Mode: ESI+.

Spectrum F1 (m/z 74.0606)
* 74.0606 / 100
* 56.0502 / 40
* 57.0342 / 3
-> Ion C3H8NO+, likely [M+H]+ of C3H7NO; structure open. tR 9.3 min.
Possible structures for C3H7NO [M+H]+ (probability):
  24% Aminoacetone, CC(=O)CN
  6% Acetone oxime, CC(C)=NO
  3% N-Methylacetamide, CNC(C)=O
  3% 3-Aminopropanal, NCCC=O
  64% none of these
Fragment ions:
  74.0606 C3H8NO+ (precursor)
  57.0342 C3H5O+ (loss of NH3)
  56.0502 C3H6N+ (loss of H2O)

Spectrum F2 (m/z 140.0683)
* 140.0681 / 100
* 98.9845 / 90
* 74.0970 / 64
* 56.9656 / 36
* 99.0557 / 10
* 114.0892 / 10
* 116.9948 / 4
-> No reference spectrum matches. No confident formula. Fragments with one fitting formula: 99.0557 C4H7N2O+. tR 9.3 min.

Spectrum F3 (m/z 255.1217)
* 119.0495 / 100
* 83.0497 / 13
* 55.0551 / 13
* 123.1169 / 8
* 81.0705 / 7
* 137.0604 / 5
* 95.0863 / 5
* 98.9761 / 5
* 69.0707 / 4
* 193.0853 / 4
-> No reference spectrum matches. Ranked ion formulas (unconfirmed): C13H19O5+, score 0.47. Fragments with one fitting formula: 123.1169 C9H15+, 81.0705 C6H9+, 55.0551 C4H7+. tR 9.4 min.

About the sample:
Organism or sample type: Equus caballus
Method: dd-MS2 acquisition
Health: equine metabolic syndrome (EMS treated group)
Material: blood plasma
Data set: Metabolomics Workbench ST000244 - GNPS - Metabolomic Diagnosis in Horse
